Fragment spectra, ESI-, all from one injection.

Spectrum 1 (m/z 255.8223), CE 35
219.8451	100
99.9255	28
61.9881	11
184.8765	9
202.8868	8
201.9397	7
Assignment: Likely inorganic or metal-containing ion. A better scan would help confirm this. Confidence 0.78. RT = 9.1 min

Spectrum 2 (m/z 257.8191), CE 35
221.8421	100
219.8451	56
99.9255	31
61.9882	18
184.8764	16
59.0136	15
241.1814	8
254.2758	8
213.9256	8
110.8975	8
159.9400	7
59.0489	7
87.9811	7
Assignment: Likely inorganic or metal-containing ion. Confidence 0.80. RT = 9.1 min

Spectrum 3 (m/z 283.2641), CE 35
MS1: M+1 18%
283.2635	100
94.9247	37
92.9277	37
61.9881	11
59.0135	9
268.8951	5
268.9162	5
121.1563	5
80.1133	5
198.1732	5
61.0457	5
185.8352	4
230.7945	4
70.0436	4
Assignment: Ion formula probably C18H35O2-. RT = 9.1 min

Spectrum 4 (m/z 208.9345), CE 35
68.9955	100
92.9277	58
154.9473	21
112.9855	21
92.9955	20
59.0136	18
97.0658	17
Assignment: Not annotated. RT = 9.1 min

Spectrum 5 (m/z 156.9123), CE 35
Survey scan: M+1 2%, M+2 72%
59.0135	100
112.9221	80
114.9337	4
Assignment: Mass differences fit CO2 to 112.9221. RT = 9.1 min

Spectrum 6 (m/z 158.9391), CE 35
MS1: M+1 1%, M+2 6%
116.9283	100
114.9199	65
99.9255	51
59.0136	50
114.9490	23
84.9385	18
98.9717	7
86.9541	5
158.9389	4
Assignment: Likely inorganic or metal-containing ion. Confidence 0.80. RT = 9.1 min

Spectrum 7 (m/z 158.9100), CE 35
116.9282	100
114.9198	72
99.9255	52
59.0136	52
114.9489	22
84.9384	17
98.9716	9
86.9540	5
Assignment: Likely inorganic or metal-containing ion. Confidence 0.80. The spectrum may be mixed. RT = 9.2 min

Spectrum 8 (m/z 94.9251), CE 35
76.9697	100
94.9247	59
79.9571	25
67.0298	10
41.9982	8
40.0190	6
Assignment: Likely inorganic or metal-containing ion. Confidence 0.80. RT = 9.2 min

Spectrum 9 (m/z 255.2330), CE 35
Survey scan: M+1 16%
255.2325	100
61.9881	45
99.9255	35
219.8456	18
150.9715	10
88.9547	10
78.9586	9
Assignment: Ion formula probably C16H31O2-. Much of the strong signal is not assigned to this ion. RT = 9.2 min

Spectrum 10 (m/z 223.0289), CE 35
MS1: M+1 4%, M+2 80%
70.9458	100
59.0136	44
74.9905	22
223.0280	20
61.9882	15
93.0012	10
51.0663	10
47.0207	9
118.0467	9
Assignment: Likely inorganic or metal-containing ion. A better scan would help confirm this. Confidence 0.78. RT = 9.2 min

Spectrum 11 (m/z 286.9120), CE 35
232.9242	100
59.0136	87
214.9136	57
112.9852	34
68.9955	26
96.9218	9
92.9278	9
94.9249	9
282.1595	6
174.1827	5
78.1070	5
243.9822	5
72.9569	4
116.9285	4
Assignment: Likely inorganic or metal-containing ion. Confidence 0.80. RT = 9.2 min

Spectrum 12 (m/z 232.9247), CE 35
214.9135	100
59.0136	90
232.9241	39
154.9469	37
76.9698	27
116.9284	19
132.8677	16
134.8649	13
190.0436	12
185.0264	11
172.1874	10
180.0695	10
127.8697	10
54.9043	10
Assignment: Likely inorganic or metal-containing ion. Confidence 0.80. RT = 9.2 min

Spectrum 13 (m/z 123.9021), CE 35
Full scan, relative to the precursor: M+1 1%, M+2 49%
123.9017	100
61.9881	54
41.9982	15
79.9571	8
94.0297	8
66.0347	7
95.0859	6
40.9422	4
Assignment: Unassigned. RT = 9.2 min

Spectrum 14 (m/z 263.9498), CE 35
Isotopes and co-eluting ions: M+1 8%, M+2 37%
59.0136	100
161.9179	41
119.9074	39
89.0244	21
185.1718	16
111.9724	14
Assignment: Fragments with one fitting formula: 59.0136 C2H3O2-. RT = 9.2 min

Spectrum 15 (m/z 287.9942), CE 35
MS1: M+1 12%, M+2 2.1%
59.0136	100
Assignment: Fragments with one fitting formula: 59.0136 C2H3O2-. Candidate ion formulas, none certain: C8H8N3O5P2- 0.15. RT = 9.2 min

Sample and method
Organism or sample type: Homo sapiens
MS platform: Thermo Orbitrap Fusion Lumos Tribrid
Preparation in this study: Metabolomics by HILIC and reversed-phase LC-MS on Orbitrap Fusion Lumos, positive and negative ionization modes.
Sample metadata: material: CAR-T cells; health: leukemia, short-term responder to CD19 CAR T therapy; method: HILIC negative mode; treatment: untreated control
Study: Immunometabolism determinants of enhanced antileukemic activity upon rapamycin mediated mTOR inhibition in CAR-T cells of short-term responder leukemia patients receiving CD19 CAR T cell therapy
